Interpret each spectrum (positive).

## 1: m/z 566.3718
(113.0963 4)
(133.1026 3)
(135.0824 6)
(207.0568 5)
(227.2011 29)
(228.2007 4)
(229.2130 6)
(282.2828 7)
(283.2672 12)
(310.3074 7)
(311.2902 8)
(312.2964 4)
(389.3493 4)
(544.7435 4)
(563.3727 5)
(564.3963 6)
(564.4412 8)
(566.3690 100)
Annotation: By mass alone: 113.0963 C7H13O+. RT = 8.6 min

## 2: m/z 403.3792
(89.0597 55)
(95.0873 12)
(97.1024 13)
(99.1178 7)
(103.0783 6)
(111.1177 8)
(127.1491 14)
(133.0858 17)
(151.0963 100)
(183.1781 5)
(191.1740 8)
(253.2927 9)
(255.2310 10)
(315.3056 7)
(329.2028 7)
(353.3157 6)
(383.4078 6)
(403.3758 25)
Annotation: Ion C24H51O4+, likely [M+H]+ of C24H50O4; structure open. This scan alone may not settle the call. Estimated probability 0.90. RT = 8.6 min.
Peak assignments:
m/z 151.0963 C6H15O4+
m/z 315.3056 C23H39+ loss of CH12O4
m/z 403.3758 C24H51O4+ (precursor)
Structure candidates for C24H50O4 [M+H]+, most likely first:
2-[2-(2-octadecoxyethoxy)ethoxy]ethanol, CCCCCCCCCCCCCCCCCCOCCOCCOCCO: 34%
1-[2-[2-(2-nonoxyethoxy)ethoxy]ethoxy]nonane, CCCCCCCCCOCCOCCOCCOCCCCCCCCC: 3%
other: 63%

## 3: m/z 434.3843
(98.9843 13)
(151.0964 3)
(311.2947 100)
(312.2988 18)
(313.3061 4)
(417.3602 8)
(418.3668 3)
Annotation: Composition C24H52NO5+; not identified further. Much of the strong signal is not assigned to this ion. RT = 8.2 min

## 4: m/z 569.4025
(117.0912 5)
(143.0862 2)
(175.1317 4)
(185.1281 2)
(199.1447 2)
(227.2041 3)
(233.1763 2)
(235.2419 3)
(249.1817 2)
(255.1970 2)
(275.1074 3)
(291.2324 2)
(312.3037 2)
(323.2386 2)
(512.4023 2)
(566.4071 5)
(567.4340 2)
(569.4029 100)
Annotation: Best ion formula, uncertain: C30H58NaO8+. This scan alone may not settle the call. RT = 8.5 min

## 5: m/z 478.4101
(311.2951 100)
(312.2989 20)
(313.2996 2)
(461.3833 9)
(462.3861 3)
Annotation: Composition C26H56NO6+; not identified further. Much of the strong signal is not assigned to this ion. RT = 8.2 min

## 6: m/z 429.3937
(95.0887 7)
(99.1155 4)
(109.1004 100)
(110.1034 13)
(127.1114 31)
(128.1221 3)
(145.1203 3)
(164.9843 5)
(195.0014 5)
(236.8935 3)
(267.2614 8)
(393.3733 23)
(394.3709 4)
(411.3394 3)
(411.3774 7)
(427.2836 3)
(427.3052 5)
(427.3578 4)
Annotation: Composition C26H53O4+; not identified further. This scan alone may not settle the call. Estimated probability 0.91. RT = 8.4 min.
Peak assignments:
m/z 109.1004 C8H13+
m/z 127.1114 C8H15O+
m/z 393.3733 C26H49O2+ loss of 2 H2O

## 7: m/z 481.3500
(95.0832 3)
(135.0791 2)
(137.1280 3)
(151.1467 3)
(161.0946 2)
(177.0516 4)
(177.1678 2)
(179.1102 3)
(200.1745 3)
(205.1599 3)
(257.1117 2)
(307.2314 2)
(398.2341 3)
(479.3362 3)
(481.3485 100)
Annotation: Best ion formula, uncertain: C26H50NaO6+. This ion alone may not settle the call. RT = 8.4 min

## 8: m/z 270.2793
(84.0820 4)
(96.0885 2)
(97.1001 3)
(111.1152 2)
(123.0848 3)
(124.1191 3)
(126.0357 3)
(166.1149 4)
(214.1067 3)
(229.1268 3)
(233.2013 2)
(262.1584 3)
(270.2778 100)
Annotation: Best ion formula, uncertain: C17H36NO+. RT = 8.2 min

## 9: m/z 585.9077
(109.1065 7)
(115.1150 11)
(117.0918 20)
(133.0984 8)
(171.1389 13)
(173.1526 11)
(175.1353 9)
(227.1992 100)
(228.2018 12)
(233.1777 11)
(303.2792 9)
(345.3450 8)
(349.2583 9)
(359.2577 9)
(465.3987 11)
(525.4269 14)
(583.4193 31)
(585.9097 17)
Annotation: By mass alone: 117.0918 C6H13O2+. RT = 8.6 min

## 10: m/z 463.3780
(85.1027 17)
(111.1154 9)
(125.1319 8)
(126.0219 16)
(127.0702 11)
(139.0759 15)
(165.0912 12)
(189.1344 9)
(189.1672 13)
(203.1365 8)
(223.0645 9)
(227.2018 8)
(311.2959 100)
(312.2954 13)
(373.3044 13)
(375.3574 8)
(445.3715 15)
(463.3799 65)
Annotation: Composition C29H51O4+; not identified further. This scan alone may not settle the call. RT = 8.5 min

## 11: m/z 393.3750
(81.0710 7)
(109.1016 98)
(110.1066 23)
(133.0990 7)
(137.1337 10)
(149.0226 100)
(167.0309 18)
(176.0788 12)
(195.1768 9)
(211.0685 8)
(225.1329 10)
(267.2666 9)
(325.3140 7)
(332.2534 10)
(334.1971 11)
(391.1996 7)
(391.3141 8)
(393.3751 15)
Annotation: Best ion formula, uncertain: C26H49O2+. This scan alone may not settle the call. RT = 8.4 min

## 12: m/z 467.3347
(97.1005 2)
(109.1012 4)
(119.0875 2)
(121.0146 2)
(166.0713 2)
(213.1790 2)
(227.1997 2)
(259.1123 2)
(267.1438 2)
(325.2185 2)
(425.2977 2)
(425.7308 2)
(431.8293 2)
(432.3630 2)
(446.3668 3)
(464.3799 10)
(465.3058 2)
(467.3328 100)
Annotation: Best ion formula, uncertain: C27H47O6+. This scan alone may not settle the call. RT = 8.5 min

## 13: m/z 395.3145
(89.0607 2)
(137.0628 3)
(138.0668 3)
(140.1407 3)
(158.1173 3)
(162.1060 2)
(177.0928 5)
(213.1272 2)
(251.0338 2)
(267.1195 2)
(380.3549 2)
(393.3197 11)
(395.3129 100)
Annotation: Best ion formula, uncertain: C24H43O4+. This scan alone may not settle the call. RT = 8.2 min

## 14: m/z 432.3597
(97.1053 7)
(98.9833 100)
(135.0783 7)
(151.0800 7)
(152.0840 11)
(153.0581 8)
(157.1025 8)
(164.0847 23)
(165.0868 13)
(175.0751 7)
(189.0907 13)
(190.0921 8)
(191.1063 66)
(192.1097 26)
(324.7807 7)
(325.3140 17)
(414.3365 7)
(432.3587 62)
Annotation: No confident match or formula. RT = 8.4 min

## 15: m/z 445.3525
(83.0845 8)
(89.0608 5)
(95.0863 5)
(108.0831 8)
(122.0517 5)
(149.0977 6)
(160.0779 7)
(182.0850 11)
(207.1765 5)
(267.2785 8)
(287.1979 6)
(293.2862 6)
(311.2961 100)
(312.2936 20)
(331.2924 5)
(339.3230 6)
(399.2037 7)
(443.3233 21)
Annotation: Best ion formula, uncertain: C25H49O6+. This scan alone may not settle the call. RT = 8.5 min

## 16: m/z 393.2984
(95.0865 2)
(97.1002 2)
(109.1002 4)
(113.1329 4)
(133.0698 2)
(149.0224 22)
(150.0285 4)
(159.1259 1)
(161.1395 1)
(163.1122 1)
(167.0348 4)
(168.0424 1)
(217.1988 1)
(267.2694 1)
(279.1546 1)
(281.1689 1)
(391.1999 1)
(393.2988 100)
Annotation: Best ion formula, uncertain: C22H42NaO4+. RT = 8.4 min

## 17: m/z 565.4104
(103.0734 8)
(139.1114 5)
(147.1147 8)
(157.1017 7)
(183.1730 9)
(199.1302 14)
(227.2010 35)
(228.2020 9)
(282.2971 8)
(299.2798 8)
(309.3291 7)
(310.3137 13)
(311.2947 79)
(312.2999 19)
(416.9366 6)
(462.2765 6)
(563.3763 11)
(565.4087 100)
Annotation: Best ion formula, uncertain: C33H57O7+. Estimated probability 0.59. RT = 8.5 min.
Peak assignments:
m/z 139.1114 C9H15O+
m/z 157.1017 C12H13+
m/z 183.1730 C12H23O+
m/z 227.2010 C14H27O2+
m/z 311.2947 C20H39O2+
m/z 565.4087 C33H57O7+ (precursor)

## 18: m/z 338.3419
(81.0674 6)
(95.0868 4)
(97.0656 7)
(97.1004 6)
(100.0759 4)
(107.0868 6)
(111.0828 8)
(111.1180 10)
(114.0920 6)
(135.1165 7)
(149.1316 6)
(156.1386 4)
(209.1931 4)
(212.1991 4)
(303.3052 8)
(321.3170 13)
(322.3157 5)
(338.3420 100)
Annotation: Best ion formula, uncertain: C22H44NO+. This scan alone may not settle the call. RT = 8.4 min

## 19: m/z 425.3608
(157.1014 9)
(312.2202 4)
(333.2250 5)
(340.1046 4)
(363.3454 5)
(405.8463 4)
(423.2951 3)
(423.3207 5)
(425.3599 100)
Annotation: Best ion formula, uncertain: C26H49O4+. This scan alone may not settle the call. RT = 8.6 min

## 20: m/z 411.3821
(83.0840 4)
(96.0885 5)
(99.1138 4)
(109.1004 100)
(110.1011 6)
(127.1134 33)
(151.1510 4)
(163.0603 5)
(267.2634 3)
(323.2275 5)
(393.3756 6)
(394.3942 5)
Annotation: Ion C26H51O3+, likely [M+H]+ of C26H50O3; structure open. This scan alone may not settle the call. Estimated probability 0.72. RT = 8.4 min.
Peak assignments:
m/z 109.1004 C8H13+

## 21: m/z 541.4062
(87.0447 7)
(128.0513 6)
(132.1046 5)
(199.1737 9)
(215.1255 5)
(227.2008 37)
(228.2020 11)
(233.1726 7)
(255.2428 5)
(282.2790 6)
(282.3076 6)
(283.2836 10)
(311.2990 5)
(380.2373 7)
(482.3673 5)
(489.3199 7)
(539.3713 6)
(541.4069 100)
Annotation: By mass alone: 87.0447 C4H7O2+. RT = 8.6 min

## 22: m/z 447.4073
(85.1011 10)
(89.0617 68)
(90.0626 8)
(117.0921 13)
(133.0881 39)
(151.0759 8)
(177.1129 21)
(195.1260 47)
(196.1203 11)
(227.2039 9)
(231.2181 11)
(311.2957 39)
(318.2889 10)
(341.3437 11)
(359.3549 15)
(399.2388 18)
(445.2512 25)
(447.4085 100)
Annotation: By mass alone: 151.0759 C9H11O2+, 85.1011 C6H13+. RT = 8.5 min

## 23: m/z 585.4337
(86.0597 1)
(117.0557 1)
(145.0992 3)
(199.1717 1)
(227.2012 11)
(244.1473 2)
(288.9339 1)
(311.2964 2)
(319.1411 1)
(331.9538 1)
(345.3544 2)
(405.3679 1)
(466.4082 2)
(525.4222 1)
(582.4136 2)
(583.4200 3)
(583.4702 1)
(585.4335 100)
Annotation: Best ion formula, uncertain: C33H61O8+. This scan alone may not settle the call. RT = 8.5 min

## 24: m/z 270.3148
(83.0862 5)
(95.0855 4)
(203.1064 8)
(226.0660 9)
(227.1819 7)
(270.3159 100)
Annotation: Best ion formula, uncertain: C18H40N+. RT = 8.3 min

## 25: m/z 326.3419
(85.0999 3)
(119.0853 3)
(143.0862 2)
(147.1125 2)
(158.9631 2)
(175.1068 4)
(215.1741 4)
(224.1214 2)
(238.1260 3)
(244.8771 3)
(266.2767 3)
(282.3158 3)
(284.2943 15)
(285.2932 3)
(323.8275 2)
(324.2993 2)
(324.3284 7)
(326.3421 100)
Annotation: Best ion formula, uncertain: C21H44NO+. RT = 8.4 min

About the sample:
Organism or sample type: Homo sapiens
Instrument: maXis
Study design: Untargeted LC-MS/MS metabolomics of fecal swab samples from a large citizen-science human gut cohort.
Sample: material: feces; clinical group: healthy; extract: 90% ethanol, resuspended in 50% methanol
Dataset: AmericanGut3K dataset
Accession: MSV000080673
